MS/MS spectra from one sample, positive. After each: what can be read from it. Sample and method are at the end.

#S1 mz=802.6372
strong (>30%): 262.252 [C18H32N+] 280.261 604.562 [C39H74NO3+ (C6H14O7 lost)] 622.574 [C39H76NO4+ (C6H12O6 lost)]
medium (5-30%): 124.112 [C8H14N+] 129.052 234.062 245.227 263.239 298.273 [C18H36NO2+]
Best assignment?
Ion formula probably C45H88NO10+. Eluted at 1182 s.

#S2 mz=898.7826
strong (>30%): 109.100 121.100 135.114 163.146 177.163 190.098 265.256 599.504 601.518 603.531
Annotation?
Composition C57H104NO6+; not identified further. Eluted at 1184 s.

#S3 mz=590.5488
strong (>30%): 262.253 [C18H32N+]
medium (5-30%): 105.066 107.087 121.099 123.082 137.058 [C8H9O2+] 163.143 180.139 182.188 219.207
Identity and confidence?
Probably Cer 38:3;O2, C38H71NO3, as [M+H]+. A better scan would help confirm this. Eluted at 1184 s.

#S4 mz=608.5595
strong (>30%): 262.252 [C18H32N+]
medium (5-30%): 105.073 107.085 [C8H11+] 109.101 [C8H13+] 119.083 121.100 147.114 280.266 327.070 334.313
Best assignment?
Tentatively the lipid Cer 38:2;O3 (C38H73NO4, [M+H]+). A better scan would help confirm this. Eluted at 1186 s.

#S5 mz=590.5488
strong (>30%): 262.252 [C18H32N+]
medium (5-30%): 107.085 [C8H11+] 109.101 [C8H13+] 121.103 243.207 250.250 260.240
Best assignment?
Tentatively the lipid Cer 38:3;O2 (C38H71NO3, [M+H]+). Eluted at 1187 s.

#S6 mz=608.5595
strong (>30%): 262.252 [C18H32N+]
medium (5-30%): 109.099 121.099 133.100 135.114 203.107 245.227 250.253 267.118 280.266
Annotation?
Tentatively the lipid Cer 38:2;O3 (C38H73NO4, [M+H]+). A better scan would help confirm this. Eluted at 1187 s.

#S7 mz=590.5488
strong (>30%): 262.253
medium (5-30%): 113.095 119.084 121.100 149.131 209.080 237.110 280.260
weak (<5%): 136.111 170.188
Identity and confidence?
Composition C38H72NO3+; not identified further. A better scan would help confirm this. Eluted at 1189 s.

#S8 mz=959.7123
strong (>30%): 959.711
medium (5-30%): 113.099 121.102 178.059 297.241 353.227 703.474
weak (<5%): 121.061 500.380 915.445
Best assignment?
Ion formula probably C52H99N2O13+. Eluted at 1213 s.

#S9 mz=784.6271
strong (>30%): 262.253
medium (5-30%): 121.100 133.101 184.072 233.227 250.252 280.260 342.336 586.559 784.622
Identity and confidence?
Composition C45H86NO9+; not identified further. Another ion of the same compound would help confirm this. Eluted at 1221 s.

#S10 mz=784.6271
strong (>30%): 262.252 [C18H32N+]
medium (5-30%): 121.100 138.125 161.130 233.225 [C17H29+] 245.222 250.254 280.264 586.552 [C39H72NO2+ (C6H14O7 lost)]
weak (<5%): 342.332
Which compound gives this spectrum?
Ion formula probably C45H86NO9+. Another ion of the same compound would help confirm this. Eluted at 1221 s.

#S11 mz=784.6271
strong (>30%): 262.251 [C18H32N+]
medium (5-30%): 123.116 [C9H15+] 135.118 184.073 [C9H12O4+•] 233.224 245.228 250.250 263.255 264.271 586.556
Best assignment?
Ion formula probably C45H86NO9+. Another ion of the same compound would help confirm this. Eluted at 1223 s.

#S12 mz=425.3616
strong (>30%): 109.065 [C7H9O+] 155.070 [C8H11O3+]
medium (5-30%): 121.065 [C8H9O+] 127.072 135.115 193.079
weak (<5%): 108.093
Best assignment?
[M+H]+ of C26H48O4; best candidate, uncertain: DINCH, CC(C)CCCCCCOC(=O)C1CCCCC1C(=O)OCCCCCCC(C)C. A better scan would help confirm this. Eluted at 1237 s.
Candidates for C26H48O4 [M+H]+, with the chance of each: DINCH, CC(C)CCCCCCOC(=O)C1CCCCC1C(=O)OCCCCCCC(C)C, p=0.57; dinonyl cyclohexane-1,2-dicarboxylate, CCCCCCCCCOC(=O)C1CCCCC1C(=O)OCCCCCCCCC, p=0.04; none of these, p=0.39

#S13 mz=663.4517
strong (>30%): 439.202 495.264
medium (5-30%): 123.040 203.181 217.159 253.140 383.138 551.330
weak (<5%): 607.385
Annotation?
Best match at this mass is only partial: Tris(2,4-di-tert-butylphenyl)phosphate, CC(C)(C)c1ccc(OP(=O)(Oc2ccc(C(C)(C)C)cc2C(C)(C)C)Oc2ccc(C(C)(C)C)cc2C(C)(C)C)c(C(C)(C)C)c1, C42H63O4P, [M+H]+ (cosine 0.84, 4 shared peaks). Formula: undetermined. Eluted at 1237 s.

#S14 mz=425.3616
strong (>30%): 104.069 109.064 [C7H9O+] 127.075 [C7H11O2+] 155.067 223.095
medium (5-30%): 109.101 [C8H13+] 119.049 [C8H7O+] 123.080 [C8H11O+] 124.119 162.136
Annotation?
[M+H]+ of C26H48O4; best candidate, uncertain: DINCH, CC(C)CCCCCCOC(=O)C1CCCCC1C(=O)OCCCCCCC(C)C. Eluted at 1247 s.
Candidates for C26H48O4 [M+H]+, with the chance of each: DINCH, CC(C)CCCCCCOC(=O)C1CCCCC1C(=O)OCCCCCCC(C)C, p=0.62; dinonyl cyclohexane-1,2-dicarboxylate, CCCCCCCCCOC(=O)C1CCCCC1C(=O)OCCCCCCCCC, p=0.05; none of these, p=0.33

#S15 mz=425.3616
strong (>30%): 107.085 [C8H11+] 109.065 [C7H9O+] 127.076 [C7H11O2+]
medium (5-30%): 105.070 [C8H9+] 123.078 133.104 319.147
weak (<5%): 201.163 [C15H21+]
Identity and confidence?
[M+H]+ of C26H48O4; best candidate, uncertain: DINCH, CC(C)CCCCCCOC(=O)C1CCCCC1C(=O)OCCCCCCC(C)C. A better scan would help confirm this. Eluted at 1249 s.
Candidates for C26H48O4 [M+H]+, with the chance of each: DINCH, CC(C)CCCCCCOC(=O)C1CCCCC1C(=O)OCCCCCCC(C)C, p=0.57; dinonyl cyclohexane-1,2-dicarboxylate, CCCCCCCCCOC(=O)C1CCCCC1C(=O)OCCCCCCCCC, p=0.04; none of these, p=0.39

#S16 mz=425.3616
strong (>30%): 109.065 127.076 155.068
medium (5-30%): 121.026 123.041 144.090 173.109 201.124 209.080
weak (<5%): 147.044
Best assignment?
Ion formula probably C26H49O4+. A better scan would help confirm this. Eluted at 1257 s.

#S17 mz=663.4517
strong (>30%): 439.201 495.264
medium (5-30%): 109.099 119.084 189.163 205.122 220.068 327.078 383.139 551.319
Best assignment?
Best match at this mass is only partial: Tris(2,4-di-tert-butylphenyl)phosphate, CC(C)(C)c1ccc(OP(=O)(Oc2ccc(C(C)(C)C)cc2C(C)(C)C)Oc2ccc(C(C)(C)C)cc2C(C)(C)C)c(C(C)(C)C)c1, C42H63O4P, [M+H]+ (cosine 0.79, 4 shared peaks). Formula: undetermined. Eluted at 1257 s.

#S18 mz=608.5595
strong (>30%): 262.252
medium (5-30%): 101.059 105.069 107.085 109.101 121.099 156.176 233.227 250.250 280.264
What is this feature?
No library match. Candidate ion formulas, none certain: C38H74NO4+ (score 0.74, explains 43%). Under C38H74NO4+: main product ions: 262.252 C18H32N+, 109.101 C8H13+, 107.085 C8H11+, 105.069 C8H9+, 101.059 C5H9O2+. Eluted at 1262 s.

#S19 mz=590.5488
strong (>30%): 262.253 [C18H32N+]
medium (5-30%): 105.069 [C8H9+] 110.097 [C7H12N+] 119.084 [C9H11+] 121.102 133.102 137.131 [C10H17+] 153.092 175.148 [C13H19+] 280.262 [C18H34NO+]
Annotation?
Tentatively the lipid Cer 38:2;O3 (C38H73NO4, [M+H-H2O]+). Another ion of the same compound would help confirm this. Eluted at 1263 s.

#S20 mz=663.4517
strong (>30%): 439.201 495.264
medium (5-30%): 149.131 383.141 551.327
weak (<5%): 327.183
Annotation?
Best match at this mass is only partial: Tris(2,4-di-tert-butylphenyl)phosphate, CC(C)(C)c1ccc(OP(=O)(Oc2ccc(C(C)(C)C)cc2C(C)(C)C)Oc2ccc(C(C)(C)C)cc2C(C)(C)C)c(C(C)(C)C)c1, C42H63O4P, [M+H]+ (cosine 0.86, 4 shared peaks). Formula: undetermined. Low-mass fragments fit 149.131 C11H17+. Eluted at 1271 s.

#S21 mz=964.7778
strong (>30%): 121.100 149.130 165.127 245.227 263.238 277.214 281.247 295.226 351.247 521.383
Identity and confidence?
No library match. Formula: undetermined. Low-mass fragments fit 165.127 C11H17O+. Eluted at 1271 s.

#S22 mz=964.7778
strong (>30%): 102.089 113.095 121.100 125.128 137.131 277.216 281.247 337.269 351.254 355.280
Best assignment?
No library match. Formula: undetermined. Low-mass fragments fit 113.095 C7H13O+. Eluted at 1273 s.

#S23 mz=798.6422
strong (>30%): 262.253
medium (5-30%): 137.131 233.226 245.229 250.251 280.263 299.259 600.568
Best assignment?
Composition C46H88NO9+; not identified further. Eluted at 1274 s.

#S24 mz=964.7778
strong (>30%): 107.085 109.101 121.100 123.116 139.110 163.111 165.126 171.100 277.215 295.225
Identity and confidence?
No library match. Formula: undetermined. Low-mass fragments fit 171.100 C9H15O3+, 163.111 C11H15O+, 123.116 C9H15+, 109.101 C8H13+, 107.085 C8H11+. Eluted at 1274 s.

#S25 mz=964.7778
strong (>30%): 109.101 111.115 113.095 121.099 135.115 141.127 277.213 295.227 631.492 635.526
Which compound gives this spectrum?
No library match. Formula: undetermined. Low-mass fragments fit 141.127 C9H17O+, 109.101 C8H13+. Eluted at 1275 s.

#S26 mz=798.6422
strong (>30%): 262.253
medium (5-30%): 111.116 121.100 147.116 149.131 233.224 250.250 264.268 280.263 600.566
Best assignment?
Composition C46H88NO9+; not identified further. Eluted at 1278 s.

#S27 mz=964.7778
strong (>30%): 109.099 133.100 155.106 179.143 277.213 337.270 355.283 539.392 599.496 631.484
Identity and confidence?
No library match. Formula: undetermined. Low-mass fragments fit 155.106 C9H15O2+. Eluted at 1278 s.

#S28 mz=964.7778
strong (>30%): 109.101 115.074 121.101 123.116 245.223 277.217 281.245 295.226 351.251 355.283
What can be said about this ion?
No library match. Formula: undetermined. Low-mass fragments fit 123.116 C9H15+. Eluted at 1279 s.

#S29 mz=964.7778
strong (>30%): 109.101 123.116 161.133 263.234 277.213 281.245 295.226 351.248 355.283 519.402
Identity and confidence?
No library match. Formula: undetermined. Low-mass fragments fit 123.116 C9H15+, 109.101 C8H13+. Eluted at 1281 s.

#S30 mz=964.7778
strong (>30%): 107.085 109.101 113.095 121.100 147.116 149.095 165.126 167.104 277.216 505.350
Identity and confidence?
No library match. Formula: undetermined. Low-mass fragments fit 147.116 C11H15+, 109.101 C8H13+, 107.085 C8H11+. Eluted at 1282 s.

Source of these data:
Species: Oldenlandia diffusa
MS platform: 6545 Q-TOF LC/MS
Preparation in this study: 50% ethanol extract; LC-Q-TOF (Agilent 6545), positive ion mode, data-dependent acquisition.
Extract: 50% ethanol
Material: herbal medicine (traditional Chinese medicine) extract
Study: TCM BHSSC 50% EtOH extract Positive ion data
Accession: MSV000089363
